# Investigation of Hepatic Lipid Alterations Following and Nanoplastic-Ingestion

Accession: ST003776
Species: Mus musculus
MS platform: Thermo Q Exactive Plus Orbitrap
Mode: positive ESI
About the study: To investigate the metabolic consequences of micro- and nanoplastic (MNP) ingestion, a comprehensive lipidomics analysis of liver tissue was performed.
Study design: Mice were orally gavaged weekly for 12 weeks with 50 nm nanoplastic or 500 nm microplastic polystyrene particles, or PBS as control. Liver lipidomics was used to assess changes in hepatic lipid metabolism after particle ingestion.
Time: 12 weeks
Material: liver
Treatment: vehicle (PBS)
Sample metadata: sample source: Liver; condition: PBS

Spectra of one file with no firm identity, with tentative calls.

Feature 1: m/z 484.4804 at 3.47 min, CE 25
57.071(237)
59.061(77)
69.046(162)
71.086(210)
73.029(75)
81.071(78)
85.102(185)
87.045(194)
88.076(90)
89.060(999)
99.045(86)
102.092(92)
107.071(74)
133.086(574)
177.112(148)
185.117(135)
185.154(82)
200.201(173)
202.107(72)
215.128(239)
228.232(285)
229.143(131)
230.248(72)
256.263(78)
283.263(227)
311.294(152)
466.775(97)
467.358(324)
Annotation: Low-mass fragments fit 107.071 C4H11O3+, 102.092 C5H12NO+, 99.045 C5H7O2+, 89.060 C4H9O2+, 88.076 C4H10NO+, 87.045 C4H7O2+, 85.102 C6H13+, 81.071 C6H9+, 73.029 C3H5O2+, 71.086 C5H11+, 69.046 C3H5N2+, 59.061 C2H7N2+. Commonly read as 89.060 (polyethylene glycol unit), though other structures fit.

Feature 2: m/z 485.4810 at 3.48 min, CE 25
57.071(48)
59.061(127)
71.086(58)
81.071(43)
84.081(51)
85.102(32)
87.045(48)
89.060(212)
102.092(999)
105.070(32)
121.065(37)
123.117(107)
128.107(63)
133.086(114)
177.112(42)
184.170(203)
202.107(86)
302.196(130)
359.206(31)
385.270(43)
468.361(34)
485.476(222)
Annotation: Low-mass fragments fit 102.092 C5H12NO+, 89.060 C4H9O2+, 84.081 C5H10N+, 71.086 C5H11+, 59.061 C2H7N2+. Commonly read as 89.060 (polyethylene glycol unit), though other structures fit.

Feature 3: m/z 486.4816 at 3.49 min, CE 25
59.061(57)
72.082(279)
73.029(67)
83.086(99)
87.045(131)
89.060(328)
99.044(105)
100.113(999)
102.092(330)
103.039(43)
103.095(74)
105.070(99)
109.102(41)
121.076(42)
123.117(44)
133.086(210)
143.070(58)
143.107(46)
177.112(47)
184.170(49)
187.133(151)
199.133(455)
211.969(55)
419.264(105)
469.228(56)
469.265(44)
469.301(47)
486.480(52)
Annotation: Low-mass fragments fit 105.070 C8H9+, 102.092 C5H12NO+, 100.113 C6H14N+, 99.044 C5H7O2+, 89.060 C4H9O2+, 87.045 C4H7O2+, 83.086 C6H11+, 73.029 C3H5O2+, 72.082 C4H10N+, 59.061 C2H7N2+. Commonly read as 89.060 (polyethylene glycol unit), though other structures fit.

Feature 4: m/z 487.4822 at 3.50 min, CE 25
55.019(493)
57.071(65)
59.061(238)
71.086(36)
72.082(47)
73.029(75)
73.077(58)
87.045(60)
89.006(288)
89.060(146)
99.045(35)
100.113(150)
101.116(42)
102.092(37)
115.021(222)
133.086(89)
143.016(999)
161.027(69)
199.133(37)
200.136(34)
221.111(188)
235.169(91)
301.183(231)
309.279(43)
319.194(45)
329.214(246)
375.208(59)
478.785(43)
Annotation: Low-mass fragments fit 100.113 C6H14N+, 89.060 C4H9O2+, 87.045 C4H7O2+, 73.077 C3H9N2+, 73.029 C3H5O2+, 59.061 C2H7N2+, 57.071 C4H9+.

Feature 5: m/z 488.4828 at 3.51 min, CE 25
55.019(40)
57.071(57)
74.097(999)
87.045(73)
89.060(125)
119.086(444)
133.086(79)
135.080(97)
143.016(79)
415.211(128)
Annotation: Low-mass fragments fit 89.060 C4H9O2+, 87.045 C4H7O2+, 74.097 C4H12N+, 57.071 C4H9+.

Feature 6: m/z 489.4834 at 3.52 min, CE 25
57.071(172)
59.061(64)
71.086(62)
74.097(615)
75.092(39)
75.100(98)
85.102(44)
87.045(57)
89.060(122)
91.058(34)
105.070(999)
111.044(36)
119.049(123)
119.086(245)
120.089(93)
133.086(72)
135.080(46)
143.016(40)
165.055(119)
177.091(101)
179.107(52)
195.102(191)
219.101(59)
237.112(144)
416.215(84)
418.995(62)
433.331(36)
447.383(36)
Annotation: Low-mass fragments fit 105.070 C8H9+, 89.060 C4H9O2+, 87.045 C4H7O2+, 74.097 C4H12N+, 71.086 C5H11+, 59.061 C2H7N2+, 57.071 C4H9+.

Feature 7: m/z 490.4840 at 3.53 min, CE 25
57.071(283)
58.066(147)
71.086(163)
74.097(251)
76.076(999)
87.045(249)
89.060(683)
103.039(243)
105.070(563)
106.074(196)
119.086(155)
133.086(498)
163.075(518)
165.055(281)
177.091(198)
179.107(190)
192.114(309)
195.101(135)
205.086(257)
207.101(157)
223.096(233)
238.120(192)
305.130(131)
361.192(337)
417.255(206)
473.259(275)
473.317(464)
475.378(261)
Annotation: Low-mass fragments fit 105.070 C8H9+, 103.039 C4H7O3+, 89.060 C4H9O2+, 87.045 C4H7O2+, 76.076 C3H10NO+, 74.097 C4H12N+, 71.086 C5H11+, 58.066 C3H8N+, 57.071 C4H9+. Commonly read as 89.060 (polyethylene glycol unit), though other structures fit.

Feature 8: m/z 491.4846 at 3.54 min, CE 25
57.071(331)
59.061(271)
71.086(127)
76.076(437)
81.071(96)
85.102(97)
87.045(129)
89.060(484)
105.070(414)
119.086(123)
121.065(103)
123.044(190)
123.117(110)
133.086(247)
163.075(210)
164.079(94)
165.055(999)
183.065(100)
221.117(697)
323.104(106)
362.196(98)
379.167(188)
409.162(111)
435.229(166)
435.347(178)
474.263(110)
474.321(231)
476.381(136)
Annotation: Low-mass fragments fit 105.070 C8H9+, 89.060 C4H9O2+, 87.045 C4H7O2+, 85.102 C6H13+, 81.071 C6H9+, 76.076 C3H10NO+, 71.086 C5H11+, 59.061 C2H7N2+, 57.071 C4H9+. Commonly read as 89.060 (polyethylene glycol unit), though other structures fit.

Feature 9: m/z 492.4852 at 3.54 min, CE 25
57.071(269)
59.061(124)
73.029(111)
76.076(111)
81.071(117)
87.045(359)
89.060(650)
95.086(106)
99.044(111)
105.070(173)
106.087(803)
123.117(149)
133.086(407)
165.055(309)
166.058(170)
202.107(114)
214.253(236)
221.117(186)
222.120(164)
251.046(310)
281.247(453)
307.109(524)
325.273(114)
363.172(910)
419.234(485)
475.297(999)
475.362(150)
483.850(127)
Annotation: Low-mass fragments fit 106.087 C4H12NO2+, 105.070 C8H9+, 99.044 C5H7O2+, 95.086 C7H11+, 89.060 C4H9O2+, 87.045 C4H7O2+, 81.071 C6H9+, 76.076 C3H10NO+, 73.029 C3H5O2+, 59.061 C2H7N2+, 57.071 C4H9+. Commonly read as 89.060 (polyethylene glycol unit), though other structures fit.

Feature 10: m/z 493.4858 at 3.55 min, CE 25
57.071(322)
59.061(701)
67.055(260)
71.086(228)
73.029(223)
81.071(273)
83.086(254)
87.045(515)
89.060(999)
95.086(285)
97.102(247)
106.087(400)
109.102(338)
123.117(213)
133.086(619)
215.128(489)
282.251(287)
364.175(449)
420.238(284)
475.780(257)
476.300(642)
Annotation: Low-mass fragments fit 109.102 C8H13+, 106.087 C4H12NO2+, 97.102 C7H13+, 95.086 C7H11+, 89.060 C4H9O2+, 87.045 C4H7O2+, 83.086 C6H11+, 81.071 C6H9+, 73.029 C3H5O2+, 71.086 C5H11+, 67.055 C5H7+, 59.061 C2H7N2+. Commonly read as 89.060 (polyethylene glycol unit), though other structures fit.

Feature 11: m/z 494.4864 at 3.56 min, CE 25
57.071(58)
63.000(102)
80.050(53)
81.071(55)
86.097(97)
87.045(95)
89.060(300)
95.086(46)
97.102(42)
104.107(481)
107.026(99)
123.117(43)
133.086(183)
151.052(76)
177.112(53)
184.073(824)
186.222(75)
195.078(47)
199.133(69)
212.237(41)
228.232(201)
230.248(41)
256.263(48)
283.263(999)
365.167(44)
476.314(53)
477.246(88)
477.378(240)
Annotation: Low-mass fragments fit 104.107 C5H14NO+, 89.060 C4H9O2+, 87.045 C4H7O2+, 86.097 C5H12N+, 81.071 C6H9+, 80.050 C5H6N+. Commonly read as 104.107 (choline), 89.060 (polyethylene glycol unit), though other structures fit.

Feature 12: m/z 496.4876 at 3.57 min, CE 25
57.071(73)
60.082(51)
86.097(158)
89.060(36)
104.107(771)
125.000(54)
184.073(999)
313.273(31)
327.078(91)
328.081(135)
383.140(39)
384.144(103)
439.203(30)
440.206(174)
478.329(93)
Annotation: Low-mass fragments fit 104.107 C5H14NO+, 86.097 C5H12N+, 60.082 C3H10N+, 57.071 C4H9+. Commonly read as 104.107 (choline), though other structures fit.

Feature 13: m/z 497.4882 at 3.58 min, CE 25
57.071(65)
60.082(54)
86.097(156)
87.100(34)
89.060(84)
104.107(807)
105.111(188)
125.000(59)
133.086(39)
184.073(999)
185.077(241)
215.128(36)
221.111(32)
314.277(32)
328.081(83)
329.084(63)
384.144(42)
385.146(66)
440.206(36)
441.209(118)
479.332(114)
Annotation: Low-mass fragments fit 104.107 C5H14NO+, 89.060 C4H9O2+, 86.097 C5H12N+, 60.082 C3H10N+, 57.071 C4H9+. Commonly read as 104.107 (choline), though other structures fit.

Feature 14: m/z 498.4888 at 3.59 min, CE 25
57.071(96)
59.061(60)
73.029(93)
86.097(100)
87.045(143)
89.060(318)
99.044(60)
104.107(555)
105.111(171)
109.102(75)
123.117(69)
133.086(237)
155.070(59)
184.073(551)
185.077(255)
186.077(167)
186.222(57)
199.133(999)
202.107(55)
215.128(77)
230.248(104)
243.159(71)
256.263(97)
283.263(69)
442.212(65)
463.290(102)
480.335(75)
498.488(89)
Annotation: Low-mass fragments fit 109.102 C8H13+, 104.107 C5H14NO+, 99.044 C5H7O2+, 89.060 C4H9O2+, 87.045 C4H7O2+, 86.097 C5H12N+, 73.029 C3H5O2+, 59.061 C2H7N2+. Commonly read as 104.107 (choline), 89.060 (polyethylene glycol unit), though other structures fit.

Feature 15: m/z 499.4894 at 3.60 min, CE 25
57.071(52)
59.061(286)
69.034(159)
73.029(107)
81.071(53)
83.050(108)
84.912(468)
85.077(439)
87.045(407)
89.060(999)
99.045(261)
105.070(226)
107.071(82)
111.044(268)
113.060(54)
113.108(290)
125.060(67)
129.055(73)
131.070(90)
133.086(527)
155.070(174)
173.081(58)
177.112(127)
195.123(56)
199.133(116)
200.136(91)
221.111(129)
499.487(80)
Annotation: Low-mass fragments fit 113.108 C6H13N2+, 113.060 C6H9O2+, 111.044 C6H7O2+, 107.071 C4H11O3+, 105.070 C8H9+, 99.045 C5H7O2+, 89.060 C4H9O2+, 87.045 C4H7O2+, 85.077 C4H9N2+, 83.050 C5H7O+, 81.071 C6H9+, 73.029 C3H5O2+, 69.034 C4H5O+, 59.061 C2H7N2+. Commonly read as 89.060 (polyethylene glycol unit), though other structures fit.

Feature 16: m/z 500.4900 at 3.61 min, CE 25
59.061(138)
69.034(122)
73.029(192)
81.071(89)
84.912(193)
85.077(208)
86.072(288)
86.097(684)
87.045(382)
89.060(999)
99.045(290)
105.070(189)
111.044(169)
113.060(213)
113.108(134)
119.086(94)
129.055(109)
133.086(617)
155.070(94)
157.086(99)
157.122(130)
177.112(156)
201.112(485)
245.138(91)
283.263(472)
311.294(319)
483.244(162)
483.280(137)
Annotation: Low-mass fragments fit 111.044 C6H7O2+, 105.070 C8H9+, 99.045 C5H7O2+, 89.060 C4H9O2+, 87.045 C4H7O2+, 86.097 C5H12N+, 86.072 C3H8N3+, 85.077 C4H9N2+, 81.071 C6H9+, 73.029 C3H5O2+, 69.034 C4H5O+, 59.061 C2H7N2+. Commonly read as 89.060 (polyethylene glycol unit), 86.097 (leucine or isoleucine immonium), though other structures fit.

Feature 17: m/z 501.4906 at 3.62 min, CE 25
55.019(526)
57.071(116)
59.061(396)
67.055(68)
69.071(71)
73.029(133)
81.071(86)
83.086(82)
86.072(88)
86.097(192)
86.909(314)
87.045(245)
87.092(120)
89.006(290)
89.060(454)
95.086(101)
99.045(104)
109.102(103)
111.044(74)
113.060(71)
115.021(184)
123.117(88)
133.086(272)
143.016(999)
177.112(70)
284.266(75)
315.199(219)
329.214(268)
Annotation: Low-mass fragments fit 113.060 C6H9O2+, 111.044 C6H7O2+, 109.102 C8H13+, 99.045 C5H7O2+, 95.086 C7H11+, 89.060 C4H9O2+, 87.092 C4H11N2+, 87.045 C4H7O2+, 86.097 C5H12N+, 86.072 C3H8N3+, 83.086 C6H11+, 81.071 C6H9+, 73.029 C3H5O2+, 69.071 C5H9+, 67.055 C5H7+, 59.061 C2H7N2+. Commonly read as 89.060 (polyethylene glycol unit), 86.097 (leucine or isoleucine immonium), though other structures fit.

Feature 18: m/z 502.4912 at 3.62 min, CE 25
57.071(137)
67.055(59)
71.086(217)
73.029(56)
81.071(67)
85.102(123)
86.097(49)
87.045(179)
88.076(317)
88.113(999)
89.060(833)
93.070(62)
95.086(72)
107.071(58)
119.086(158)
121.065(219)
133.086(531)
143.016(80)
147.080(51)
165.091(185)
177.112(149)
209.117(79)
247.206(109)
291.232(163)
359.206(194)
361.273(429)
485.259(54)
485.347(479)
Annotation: Low-mass fragments fit 107.071 C4H11O3+, 95.086 C7H11+, 93.070 C7H9+, 89.060 C4H9O2+, 88.113 C5H14N+, 88.076 C4H10NO+, 87.045 C4H7O2+, 85.102 C6H13+, 81.071 C6H9+, 73.029 C3H5O2+, 71.086 C5H11+, 67.055 C5H7+. Commonly read as 89.060 (polyethylene glycol unit), though other structures fit.

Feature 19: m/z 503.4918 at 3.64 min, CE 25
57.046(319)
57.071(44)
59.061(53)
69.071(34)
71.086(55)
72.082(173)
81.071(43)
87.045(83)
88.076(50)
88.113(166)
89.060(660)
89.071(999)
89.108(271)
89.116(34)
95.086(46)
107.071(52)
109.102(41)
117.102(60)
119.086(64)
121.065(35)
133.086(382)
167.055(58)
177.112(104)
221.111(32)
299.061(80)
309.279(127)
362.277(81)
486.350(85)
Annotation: Low-mass fragments fit 107.071 C4H11O3+, 89.108 C4H13N2+, 89.071 C3H9N2O+, 89.060 C4H9O2+, 88.113 C5H14N+, 88.076 C4H10NO+, 87.045 C4H7O2+, 72.082 C4H10N+, 71.086 C5H11+, 59.061 C2H7N2+. Commonly read as 89.060 (polyethylene glycol unit), though other structures fit.
